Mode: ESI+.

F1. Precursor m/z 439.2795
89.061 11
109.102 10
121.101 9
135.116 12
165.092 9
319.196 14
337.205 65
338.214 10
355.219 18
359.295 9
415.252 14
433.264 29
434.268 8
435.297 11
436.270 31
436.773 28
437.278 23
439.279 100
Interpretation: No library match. Formula: undetermined. Small ions: 109.102 C8H13+, 89.061 C4H9O2+. Often a marker: 89.061 (polyethylene glycol unit); isomers are possible. RT 6.9 min.

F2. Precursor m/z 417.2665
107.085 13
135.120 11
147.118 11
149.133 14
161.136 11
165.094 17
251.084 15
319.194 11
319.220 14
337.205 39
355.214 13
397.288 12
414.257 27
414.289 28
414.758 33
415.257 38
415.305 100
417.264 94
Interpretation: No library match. Formula: undetermined. Small ions: 149.133 C11H17+, 147.118 C11H15+. RT 6.9 min.

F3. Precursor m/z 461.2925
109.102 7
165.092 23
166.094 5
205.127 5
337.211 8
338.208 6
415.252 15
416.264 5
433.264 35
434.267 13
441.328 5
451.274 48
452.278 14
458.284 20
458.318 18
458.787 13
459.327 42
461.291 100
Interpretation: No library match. Formula: undetermined. Mass differences fit C2H4 to 433.264, C2H6O to 415.252. Small ions: 109.102 C8H13+. RT 6.9 min.

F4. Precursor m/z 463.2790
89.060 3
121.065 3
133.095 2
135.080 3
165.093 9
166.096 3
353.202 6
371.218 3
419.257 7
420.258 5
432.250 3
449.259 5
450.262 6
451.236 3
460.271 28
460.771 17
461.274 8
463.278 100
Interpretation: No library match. Formula: undetermined. Small ions: 89.060 C4H9O2+. RT 7.1 min.

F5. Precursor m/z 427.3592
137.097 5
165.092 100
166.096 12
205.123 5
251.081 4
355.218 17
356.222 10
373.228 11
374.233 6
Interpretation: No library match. Ranked ion formulas (unconfirmed): C29H47O2+ (44% of fragment height). RT 7.3 min.

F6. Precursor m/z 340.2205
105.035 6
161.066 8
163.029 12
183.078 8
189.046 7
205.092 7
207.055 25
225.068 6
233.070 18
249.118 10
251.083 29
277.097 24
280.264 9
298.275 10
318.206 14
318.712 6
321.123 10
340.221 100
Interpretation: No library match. Formula: undetermined. RT 7.5 min.

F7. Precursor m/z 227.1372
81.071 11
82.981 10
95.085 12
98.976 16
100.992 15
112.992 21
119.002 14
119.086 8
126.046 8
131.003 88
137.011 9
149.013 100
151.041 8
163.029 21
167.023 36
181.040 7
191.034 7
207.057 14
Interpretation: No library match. Formula: undetermined. RT 7.6 min.

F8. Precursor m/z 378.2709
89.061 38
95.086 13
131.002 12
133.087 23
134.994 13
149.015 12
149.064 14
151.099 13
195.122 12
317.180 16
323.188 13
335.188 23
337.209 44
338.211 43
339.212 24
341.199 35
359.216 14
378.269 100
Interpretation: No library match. Formula: undetermined. Small ions: 133.087 C6H13O3+, 95.086 C7H11+. Often a marker: 133.087 (polyethylene glycol unit); isomers are possible. RT 7.6 min.

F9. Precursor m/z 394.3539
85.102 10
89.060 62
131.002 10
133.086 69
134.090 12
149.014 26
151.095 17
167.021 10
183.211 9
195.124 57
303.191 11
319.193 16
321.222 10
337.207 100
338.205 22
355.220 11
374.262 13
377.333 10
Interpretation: Tentative composition C21H48NO5+. Some main peaks are unassigned, so the spectrum may be mixed. RT 7.7 min.

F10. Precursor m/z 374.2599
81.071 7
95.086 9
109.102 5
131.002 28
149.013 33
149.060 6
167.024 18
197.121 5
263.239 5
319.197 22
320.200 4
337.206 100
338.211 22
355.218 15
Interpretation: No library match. Formula: undetermined. Small ions: 109.102 C8H13+, 95.086 C7H11+, 81.071 C6H9+. RT 7.7 min.

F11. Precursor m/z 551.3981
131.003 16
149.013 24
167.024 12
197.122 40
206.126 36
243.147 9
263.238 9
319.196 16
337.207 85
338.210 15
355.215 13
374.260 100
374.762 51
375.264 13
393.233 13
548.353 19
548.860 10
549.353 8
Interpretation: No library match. Formula: undetermined. RT 7.7 min.

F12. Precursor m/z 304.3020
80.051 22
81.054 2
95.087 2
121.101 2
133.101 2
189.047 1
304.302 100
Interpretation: [M]+ of C21H38N; probably Cetylpyridinium, CCCCCCCCCCCCCCCC[n+]1ccccc1 or a near isomer. RT 7.7 min.
Peak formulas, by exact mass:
  304.302 C21H38N+ (precursor)
  133.101 C10H13+
  121.101 C9H13+
  95.087 C7H11+
  80.051 C5H6N+
Chance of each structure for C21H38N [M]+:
  Cetylpyridinium, CCCCCCCCCCCCCCCC[n+]1ccccc1 (0.47)
  none of these (0.53)

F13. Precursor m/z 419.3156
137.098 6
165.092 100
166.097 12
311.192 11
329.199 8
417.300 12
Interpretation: C26H43O4+; most likely C26H42O4 as [M+H]+. No structure assigned. RT 7.9 min.
Peak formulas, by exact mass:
  165.092 C10H13O2+
  137.098 C9H13O+
Chance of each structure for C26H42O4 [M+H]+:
  11'-Carboxy-alpha-chromanol, Cc1c(C)c2c(c(C)c1O)CCC(C)(CCCC(C)CCCC(C)CCC(=O)O)O2 (0.50)
  CCCCCCOCCCCCCC(=O)C1(C)CCc2c(C)c(O)c(C)c(C)c2O1 (0.03)
  none of these (0.47)

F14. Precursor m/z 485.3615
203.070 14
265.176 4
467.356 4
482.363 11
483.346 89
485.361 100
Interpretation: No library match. Ranked ion formulas (unconfirmed): C26H49N2O6+ (65% of fragment height); C31H49O4+ (73% of fragment height). RT 8.6 min.

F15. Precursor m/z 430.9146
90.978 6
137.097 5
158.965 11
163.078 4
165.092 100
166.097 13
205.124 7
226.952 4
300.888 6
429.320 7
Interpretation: Reads as salt cluster ion (C6O6F9Na4+). RT 8.9 min.

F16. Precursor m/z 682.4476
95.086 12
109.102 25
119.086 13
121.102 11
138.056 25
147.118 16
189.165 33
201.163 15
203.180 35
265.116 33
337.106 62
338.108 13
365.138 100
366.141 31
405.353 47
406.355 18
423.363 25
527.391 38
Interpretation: Tentative composition C44H60NO5+. RT 9.0 min.
Peak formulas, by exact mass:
  527.391 C37H51O2+
  423.363 C30H47O+
  405.353 C30H45+
  365.138 C22H21O5+
  203.180 C15H23+
  189.165 C14H21+
  147.118 C11H15+
  138.056 C7H8NO2+
  121.102 C9H13+
  119.086 C9H11+
  109.102 C8H13+
  95.086 C7H11+

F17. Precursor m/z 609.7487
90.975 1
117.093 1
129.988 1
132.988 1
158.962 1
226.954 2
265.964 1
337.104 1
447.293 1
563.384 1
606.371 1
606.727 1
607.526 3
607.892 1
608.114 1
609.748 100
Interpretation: Likely inorganic or metal-containing ion. A better scan would help confirm this. RT 10.5 min.

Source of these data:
Source: Homo sapiens
MS platform: impact
Study design: Fecal metabolomics of children and adolescents with type 1 diabetes compared with healthy controls. Stool extracts were analysed by untargeted LC-MS/MS, with solvent, resuspension and no-injection blanks and standard mixes as controls.
Extract: methanol-water (1:1)
Method: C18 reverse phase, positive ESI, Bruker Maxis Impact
Clinical group: healthy
Material: feces
Data set: SEED Grants - - Fecal
Repository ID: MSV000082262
